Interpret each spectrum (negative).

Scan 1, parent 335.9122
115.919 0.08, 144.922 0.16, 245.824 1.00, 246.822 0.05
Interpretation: Likely inorganic or metal-containing ion. Retention 1450 s. Energy setting: 21.5.

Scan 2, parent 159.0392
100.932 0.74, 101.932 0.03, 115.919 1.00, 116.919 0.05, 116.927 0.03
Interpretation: Likely inorganic or metal-containing ion. The spectrum may be mixed. Retention 1451 s. Energy setting: 21.5.

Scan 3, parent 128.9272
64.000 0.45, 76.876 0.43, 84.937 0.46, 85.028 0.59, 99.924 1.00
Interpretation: Likely inorganic or metal-containing ion. The spectrum may be mixed. Retention 1450 s. Energy setting: 21.5.

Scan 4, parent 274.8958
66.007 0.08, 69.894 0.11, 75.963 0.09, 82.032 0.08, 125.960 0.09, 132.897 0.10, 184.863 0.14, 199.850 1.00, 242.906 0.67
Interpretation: Likely inorganic or metal-containing ion. Retention 1416 s. Energy setting: 21.5.

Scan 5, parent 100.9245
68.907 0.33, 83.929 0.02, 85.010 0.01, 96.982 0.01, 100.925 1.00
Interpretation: Likely inorganic or metal-containing ion. The spectrum may be mixed. Retention 1445 s. Energy setting: 21.5.

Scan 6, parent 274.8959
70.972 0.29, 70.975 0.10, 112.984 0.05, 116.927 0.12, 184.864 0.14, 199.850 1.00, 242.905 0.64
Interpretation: Likely inorganic or metal-containing ion. Retention 1446 s. Energy setting: 21.5.

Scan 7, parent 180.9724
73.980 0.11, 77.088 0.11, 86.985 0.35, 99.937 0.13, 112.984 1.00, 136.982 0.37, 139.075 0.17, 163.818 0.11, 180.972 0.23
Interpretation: Likely inorganic or metal-containing ion. Retention 1442 s. Energy setting: 21.5.

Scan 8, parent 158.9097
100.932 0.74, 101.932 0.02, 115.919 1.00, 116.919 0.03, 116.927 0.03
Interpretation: Likely inorganic or metal-containing ion. The spectrum may be mixed. Retention 1446 s. Energy setting: 21.5.

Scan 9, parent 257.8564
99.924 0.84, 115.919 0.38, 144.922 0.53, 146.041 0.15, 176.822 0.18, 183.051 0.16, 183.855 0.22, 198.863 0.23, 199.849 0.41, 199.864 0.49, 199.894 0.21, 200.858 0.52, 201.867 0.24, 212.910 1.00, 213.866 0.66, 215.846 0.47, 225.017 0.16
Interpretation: Likely inorganic or metal-containing ion. The spectrum may be mixed. Retention 1440 s. Energy setting: 21.5.

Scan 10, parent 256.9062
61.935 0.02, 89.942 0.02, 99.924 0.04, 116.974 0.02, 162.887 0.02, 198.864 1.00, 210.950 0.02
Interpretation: Likely inorganic or metal-containing ion. A better scan would help confirm this. Retention 1449 s. Energy setting: 21.5.

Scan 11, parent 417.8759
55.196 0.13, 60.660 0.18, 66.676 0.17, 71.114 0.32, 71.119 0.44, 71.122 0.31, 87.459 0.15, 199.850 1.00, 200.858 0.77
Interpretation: Likely inorganic or metal-containing ion. Retention 1447 s. Energy setting: 21.5.

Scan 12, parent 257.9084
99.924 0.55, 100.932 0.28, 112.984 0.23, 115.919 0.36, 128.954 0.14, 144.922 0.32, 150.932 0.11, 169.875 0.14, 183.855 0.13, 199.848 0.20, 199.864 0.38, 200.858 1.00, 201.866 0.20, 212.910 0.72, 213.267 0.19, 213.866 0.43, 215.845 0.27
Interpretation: Likely inorganic or metal-containing ion. Retention 1440 s. Energy setting: 21.5.

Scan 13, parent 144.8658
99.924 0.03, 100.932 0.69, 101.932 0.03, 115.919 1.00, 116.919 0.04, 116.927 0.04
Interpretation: Likely inorganic or metal-containing ion. The spectrum may be mixed. Retention 1445 s. Energy setting: 21.5.

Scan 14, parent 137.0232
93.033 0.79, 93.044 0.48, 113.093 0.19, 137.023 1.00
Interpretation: Likely inorganic or metal-containing ion. A better scan would help confirm this. The spectrum may be mixed. Retention 1447 s. Energy setting: 21.5.

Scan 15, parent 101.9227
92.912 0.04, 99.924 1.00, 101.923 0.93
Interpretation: Likely inorganic or metal-containing ion. A better scan would help confirm this. The spectrum may be mixed. Retention 1441 s. Energy setting: 21.5.

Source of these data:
Organism or sample type: Solanum lycopersicum
Instrument: Thermo Q Exactive Plus Orbitrap
Extract: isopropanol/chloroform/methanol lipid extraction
Method: C30 reversed phase, negative mode
Treatment: hypoxia (48 h waterlogging)
Material: roots
Strain: Moneymaker
This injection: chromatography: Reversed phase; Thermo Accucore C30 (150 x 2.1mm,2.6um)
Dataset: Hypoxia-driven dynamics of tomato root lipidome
